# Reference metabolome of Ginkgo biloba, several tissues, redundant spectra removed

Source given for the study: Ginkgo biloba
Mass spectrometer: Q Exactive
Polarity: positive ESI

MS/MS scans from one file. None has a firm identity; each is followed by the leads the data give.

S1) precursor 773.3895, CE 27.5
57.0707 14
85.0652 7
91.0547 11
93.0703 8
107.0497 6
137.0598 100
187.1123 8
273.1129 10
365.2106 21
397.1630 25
Fragments with one fitting formula: 107.0497 C7H7O+, 93.0703 C7H9+, 91.0547 C7H7+, 85.0652 C5H9O+. No confident formula. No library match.

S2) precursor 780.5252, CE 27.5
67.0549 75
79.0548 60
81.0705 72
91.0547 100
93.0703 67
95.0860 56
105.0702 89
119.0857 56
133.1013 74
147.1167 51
Fragments with one fitting formula: 147.1167 C11H15+, 133.1013 C10H13+, 119.0857 C9H11+, 105.0702 C8H9+, 95.0860 C7H11+, 93.0703 C7H9+, 91.0547 C7H7+, 81.0705 C6H9+, 79.0548 C6H7+. Often a marker: 91.0547 (benzyl or tropylium); isomers are possible. No confident formula. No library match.

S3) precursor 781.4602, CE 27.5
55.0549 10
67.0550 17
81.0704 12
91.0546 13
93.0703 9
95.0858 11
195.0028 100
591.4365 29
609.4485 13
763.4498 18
Neutral losses: H2O to 763.4498. Fragments with one fitting formula: 95.0858 C7H11+, 93.0703 C7H9+, 91.0546 C7H7+, 81.0704 C6H9+. No confident formula. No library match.

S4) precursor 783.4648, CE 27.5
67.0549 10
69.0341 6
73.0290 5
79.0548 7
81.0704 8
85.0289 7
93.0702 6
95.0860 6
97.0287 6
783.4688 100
Fragments with one fitting formula: 97.0287 C5H5O2+, 95.0860 C7H11+, 93.0702 C7H9+, 85.0289 C4H5O2+, 81.0704 C6H9+, 79.0548 C6H7+, 73.0290 C3H5O2+, 69.0341 C4H5O+. No confident formula. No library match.

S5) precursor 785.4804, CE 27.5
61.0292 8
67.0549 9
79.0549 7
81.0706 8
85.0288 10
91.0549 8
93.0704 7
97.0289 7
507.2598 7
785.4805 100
Fragments with one fitting formula: 97.0289 C5H5O2+, 93.0704 C7H9+, 85.0288 C4H5O2+. No confident formula. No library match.

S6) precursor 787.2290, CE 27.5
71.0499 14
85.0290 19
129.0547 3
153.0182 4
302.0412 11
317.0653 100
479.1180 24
Tentatively COc1cc(-c2oc3cc(OC4OC(COC5OC(C)C(O)C(O)C5O)C(O)C(O)C4O)cc(O)c3c(=O)c2OC2OC(CO)C(O)C(O)C2O)ccc1O or a related isomer (C34H42O21, [M+H]+). Class: Flavonoids. Confidence 0.53.
Peaks:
  m/z 479.1180 C22H23O12+
  m/z 317.0653 C16H13O7+
  m/z 153.0182 C7H5O4+
  m/z 85.0290 C4H5O2+
  m/z 71.0499 C4H7O+
Candidates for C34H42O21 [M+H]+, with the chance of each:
  COc1cc(-c2oc3cc(OC4OC(CO)C(O)C(O)C4O)cc(O)c3c(=O)c2OC2OC(COC3OC(C)C(O)C(O)C3O)C(O)C(O)C2O)ccc1O (0.12)
  COc1cc(-c2oc3cc(OC4OC(CO)C(O)C(O)C4O)cc(O)c3c(=O)c2OC2OC(CO)C(O)C(O)C2OC2OC(C)C(O)C(O)C2O)ccc1O (0.06)
  COc1cc(-c2oc3cc(OC4OC(COC5OC(C)C(O)C(O)C5O)C(O)C(O)C4O)cc(O)c3c(=O)c2OC2OC(CO)C(O)C(O)C2O)ccc1O (0.05)
  COc1ccc(-c2oc3cc(OC4OC(CO)C(O)C(O)C4O)cc(O)c3c(=O)c2OC2OC(COC3OC(C)C(O)C(O)C3O)C(O)C(O)C2O)cc1O (0.05)
  none of these (0.72)

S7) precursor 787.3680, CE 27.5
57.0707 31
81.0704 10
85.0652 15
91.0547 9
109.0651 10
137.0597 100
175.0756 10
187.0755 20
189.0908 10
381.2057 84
Fragments with one fitting formula: 109.0651 C7H9O+, 91.0547 C7H7+, 85.0652 C5H9O+, 81.0704 C6H9+. No confident formula. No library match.

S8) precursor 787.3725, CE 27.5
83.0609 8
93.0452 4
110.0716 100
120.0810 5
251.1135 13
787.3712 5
Fragments with one fitting formula: 110.0716 C5H8N3+, 83.0609 C4H7N2+. Often a marker: 110.0716 (histidine immonium); isomers are possible. No confident formula. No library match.

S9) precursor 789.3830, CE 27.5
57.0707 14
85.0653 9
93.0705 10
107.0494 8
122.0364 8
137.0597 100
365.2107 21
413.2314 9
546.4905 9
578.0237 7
Fragments with one fitting formula: 107.0494 C7H7O+, 85.0653 C5H9O+. No confident formula. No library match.

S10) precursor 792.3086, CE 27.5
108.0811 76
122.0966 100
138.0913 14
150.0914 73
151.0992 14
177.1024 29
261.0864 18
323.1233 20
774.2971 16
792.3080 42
Fragments with one fitting formula: 150.0914 C9H12NO+, 138.0913 C8H12NO+, 122.0966 C8H12N+, 108.0811 C7H10N+. No confident formula. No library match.

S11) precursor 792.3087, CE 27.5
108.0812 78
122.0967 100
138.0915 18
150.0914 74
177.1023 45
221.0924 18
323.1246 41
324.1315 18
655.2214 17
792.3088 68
Fragments with one fitting formula: 150.0914 C9H12NO+, 138.0915 C8H12NO+, 122.0967 C8H12N+, 108.0812 C7H10N+. No confident formula. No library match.

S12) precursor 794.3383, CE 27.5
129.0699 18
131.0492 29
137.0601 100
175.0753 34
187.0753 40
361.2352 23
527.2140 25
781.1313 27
Tentative composition C42H52NO14+. Confidence 0.74.
Peaks:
  m/z 527.2140 C25H35O12+
  m/z 187.0753 C12H11O2+
  m/z 175.0753 C11H11O2+
  m/z 137.0601 C8H9O2+
  m/z 131.0492 C9H7O+
  m/z 129.0699 C10H9+

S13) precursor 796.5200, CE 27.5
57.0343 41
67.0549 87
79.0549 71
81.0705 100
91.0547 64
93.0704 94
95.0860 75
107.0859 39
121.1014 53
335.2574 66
Fragments with one fitting formula: 121.1014 C9H13+, 107.0859 C8H11+, 95.0860 C7H11+, 93.0704 C7H9+, 91.0547 C7H7+, 81.0705 C6H9+, 79.0549 C6H7+. Often a marker: 91.0547 (benzyl or tropylium); isomers are possible. No confident formula. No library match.

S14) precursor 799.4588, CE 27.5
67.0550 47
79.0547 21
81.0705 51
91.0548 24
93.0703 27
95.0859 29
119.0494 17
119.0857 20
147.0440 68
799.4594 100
Fragments with one fitting formula: 119.0857 C9H11+, 95.0859 C7H11+, 93.0703 C7H9+, 91.0548 C7H7+, 79.0547 C6H7+. Often a marker: 91.0548 (benzyl or tropylium); isomers are possible. No confident formula. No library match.

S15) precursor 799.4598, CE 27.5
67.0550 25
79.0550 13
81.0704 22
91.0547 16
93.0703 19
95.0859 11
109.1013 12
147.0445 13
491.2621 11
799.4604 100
Fragments with one fitting formula: 109.1013 C8H13+, 95.0859 C7H11+, 93.0703 C7H9+, 91.0547 C7H7+, 81.0704 C6H9+. Often a marker: 91.0547 (benzyl or tropylium); isomers are possible. No confident formula. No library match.

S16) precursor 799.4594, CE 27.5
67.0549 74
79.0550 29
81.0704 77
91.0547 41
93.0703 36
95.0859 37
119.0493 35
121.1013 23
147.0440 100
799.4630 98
Fragments with one fitting formula: 121.1013 C9H13+, 95.0859 C7H11+, 93.0703 C7H9+, 91.0547 C7H7+, 81.0704 C6H9+. Often a marker: 91.0547 (benzyl or tropylium); isomers are possible. No confident formula. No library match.

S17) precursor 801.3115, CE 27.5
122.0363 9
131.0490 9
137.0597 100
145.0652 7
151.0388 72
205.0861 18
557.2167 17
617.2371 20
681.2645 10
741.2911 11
Tentative composition C44H49O14+. Confidence 0.57.
Peaks:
  m/z 741.2911 C42H45O12+ (loss of C2H4O2)
  m/z 617.2371 C35H37O10+
  m/z 557.2167 C33H33O8+
  m/z 205.0861 C12H13O3+
  m/z 151.0388 C8H7O3+
  m/z 145.0652 C10H9O+
  m/z 137.0597 C8H9O2+
  m/z 131.0490 C9H7O+

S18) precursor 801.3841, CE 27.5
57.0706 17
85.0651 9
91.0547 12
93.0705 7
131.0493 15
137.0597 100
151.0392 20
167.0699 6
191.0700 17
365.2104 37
Tentative composition C46H57O12+. Confidence 0.59.
Peaks:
  m/z 365.2104 C24H29O3+
  m/z 191.0700 C11H11O3+
  m/z 167.0699 C9H11O3+
  m/z 151.0392 C8H7O3+
  m/z 137.0597 C8H9O2+
  m/z 131.0493 C9H7O+
  m/z 93.0705 C7H9+
  m/z 91.0547 C7H7+
  m/z 85.0651 C5H9O+
  m/z 57.0706 C4H9+

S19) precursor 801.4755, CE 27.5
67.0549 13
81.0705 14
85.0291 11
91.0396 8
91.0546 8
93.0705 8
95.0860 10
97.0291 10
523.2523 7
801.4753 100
Tentative composition C43H70NaO12+. Confidence 0.51.
Peaks:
  m/z 801.4753 C43H70NaO12+ (precursor)
  m/z 523.2523 C25H40NaO10+
  m/z 97.0291 C5H5O2+
  m/z 95.0860 C7H11+
  m/z 93.0705 C7H9+
  m/z 91.0546 C7H7+
  m/z 91.0396 C3H7O3+
  m/z 85.0291 C4H5O2+
  m/z 81.0705 C6H9+
  m/z 67.0549 C5H7+

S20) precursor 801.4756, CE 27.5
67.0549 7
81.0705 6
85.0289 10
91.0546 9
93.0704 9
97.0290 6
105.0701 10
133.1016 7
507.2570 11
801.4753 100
Fragments with one fitting formula: 133.1016 C10H13+, 105.0701 C8H9+, 97.0290 C5H5O2+, 93.0704 C7H9+, 91.0546 C7H7+, 85.0289 C4H5O2+, 81.0705 C6H9+. Often a marker: 91.0546 (benzyl or tropylium); isomers are possible. No confident formula. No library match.

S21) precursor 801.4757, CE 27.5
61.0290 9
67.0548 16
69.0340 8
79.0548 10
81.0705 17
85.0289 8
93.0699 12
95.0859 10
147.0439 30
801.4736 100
Fragments with one fitting formula: 95.0859 C7H11+, 93.0699 C7H9+, 85.0289 C4H5O2+, 81.0705 C6H9+, 79.0548 C6H7+, 69.0340 C4H5O+, 67.0548 C5H7+, 61.0290 C2H5O2+. No confident formula. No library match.

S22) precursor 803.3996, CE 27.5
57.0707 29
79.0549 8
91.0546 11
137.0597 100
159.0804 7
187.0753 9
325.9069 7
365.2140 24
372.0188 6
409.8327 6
Fragments with one fitting formula: 91.0546 C7H7+. No confident formula. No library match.

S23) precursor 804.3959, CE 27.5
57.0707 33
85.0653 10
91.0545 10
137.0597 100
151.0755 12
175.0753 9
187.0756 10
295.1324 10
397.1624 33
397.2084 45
Fragments with one fitting formula: 151.0755 C9H11O2+, 91.0545 C7H7+, 85.0653 C5H9O+. No confident formula. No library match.

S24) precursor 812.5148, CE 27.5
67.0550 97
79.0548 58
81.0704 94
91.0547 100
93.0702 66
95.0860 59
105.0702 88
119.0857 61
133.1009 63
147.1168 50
Fragments with one fitting formula: 147.1168 C11H15+, 133.1009 C10H13+, 119.0857 C9H11+, 105.0702 C8H9+, 95.0860 C7H11+, 93.0702 C7H9+, 91.0547 C7H7+, 81.0704 C6H9+, 79.0548 C6H7+. Often a marker: 91.0547 (benzyl or tropylium); isomers are possible. No confident formula. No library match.

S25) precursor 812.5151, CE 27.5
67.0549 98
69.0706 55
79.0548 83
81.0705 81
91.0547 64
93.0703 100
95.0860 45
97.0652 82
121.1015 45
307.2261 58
Tentative composition C43H74NO13+. Confidence 0.56.
Peaks:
  m/z 121.1015 C9H13+
  m/z 97.0652 C6H9O+
  m/z 95.0860 C7H11+
  m/z 93.0703 C7H9+
  m/z 91.0547 C7H7+
  m/z 81.0705 C6H9+
  m/z 79.0548 C6H7+
  m/z 69.0706 C5H9+
  m/z 67.0549 C5H7+

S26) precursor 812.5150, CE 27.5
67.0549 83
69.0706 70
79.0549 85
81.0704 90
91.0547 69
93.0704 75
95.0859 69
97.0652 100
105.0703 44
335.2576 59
Fragments with one fitting formula: 105.0703 C8H9+, 97.0652 C6H9O+, 95.0859 C7H11+, 93.0704 C7H9+, 91.0547 C7H7+, 81.0704 C6H9+, 79.0549 C6H7+. Often a marker: 91.0547 (benzyl or tropylium); isomers are possible. No confident formula. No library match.

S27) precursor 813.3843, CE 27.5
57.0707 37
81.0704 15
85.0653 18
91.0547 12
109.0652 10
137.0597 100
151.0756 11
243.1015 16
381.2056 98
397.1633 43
Fragments with one fitting formula: 151.0756 C9H11O2+, 109.0652 C7H9O+, 91.0547 C7H7+, 85.0653 C5H9O+, 81.0704 C6H9+. No confident formula. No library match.

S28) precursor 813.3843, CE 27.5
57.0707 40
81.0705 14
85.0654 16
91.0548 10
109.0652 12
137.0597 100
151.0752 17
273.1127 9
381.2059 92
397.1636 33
Fragments with one fitting formula: 109.0652 C7H9O+, 91.0548 C7H7+, 85.0654 C5H9O+, 81.0705 C6H9+. No confident formula. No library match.

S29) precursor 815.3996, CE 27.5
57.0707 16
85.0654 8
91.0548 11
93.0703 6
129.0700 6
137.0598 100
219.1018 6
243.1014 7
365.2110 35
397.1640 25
Fragments with one fitting formula: 129.0700 C10H9+, 93.0703 C7H9+, 91.0548 C7H7+, 85.0654 C5H9O+. No confident formula. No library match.

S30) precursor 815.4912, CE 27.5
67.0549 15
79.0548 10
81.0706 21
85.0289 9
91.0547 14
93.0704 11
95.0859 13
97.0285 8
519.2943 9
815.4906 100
Tentative composition C44H72NaO12+. Confidence 0.51.
Peaks:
  m/z 815.4906 C44H72NaO12+ (precursor)
  m/z 97.0285 C5H5O2+
  m/z 95.0859 C7H11+
  m/z 93.0704 C7H9+
  m/z 91.0547 C7H7+
  m/z 85.0289 C4H5O2+
  m/z 81.0706 C6H9+
  m/z 79.0548 C6H7+
  m/z 67.0549 C5H7+

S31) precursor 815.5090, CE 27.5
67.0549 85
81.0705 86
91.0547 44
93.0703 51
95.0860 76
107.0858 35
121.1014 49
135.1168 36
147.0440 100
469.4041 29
Fragments with one fitting formula: 135.1168 C10H15+, 121.1014 C9H13+, 107.0858 C8H11+, 95.0860 C7H11+, 93.0703 C7H9+, 91.0547 C7H7+, 81.0705 C6H9+. Often a marker: 91.0547 (benzyl or tropylium); isomers are possible. No confident formula. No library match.

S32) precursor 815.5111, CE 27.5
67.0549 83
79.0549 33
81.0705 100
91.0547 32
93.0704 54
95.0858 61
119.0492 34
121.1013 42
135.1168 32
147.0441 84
Fragments with one fitting formula: 135.1168 C10H15+, 121.1013 C9H13+, 95.0858 C7H11+, 93.0704 C7H9+, 91.0547 C7H7+, 81.0705 C6H9+. Often a marker: 91.0547 (benzyl or tropylium); isomers are possible. No confident formula. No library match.

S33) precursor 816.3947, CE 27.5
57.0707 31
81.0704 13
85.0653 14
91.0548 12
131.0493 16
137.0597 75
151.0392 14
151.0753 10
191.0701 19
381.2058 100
Fragments with one fitting formula: 91.0548 C7H7+, 85.0653 C5H9O+, 81.0704 C6H9+. No confident formula. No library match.

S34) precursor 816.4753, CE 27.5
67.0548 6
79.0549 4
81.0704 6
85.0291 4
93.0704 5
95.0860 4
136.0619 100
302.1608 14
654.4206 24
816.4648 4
Fragments with one fitting formula: 136.0619 C5H6N5+, 81.0704 C6H9+, 67.0548 C5H7+. Often a marker: 136.0619 (protonated adenine); isomers are possible. No confident formula. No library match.
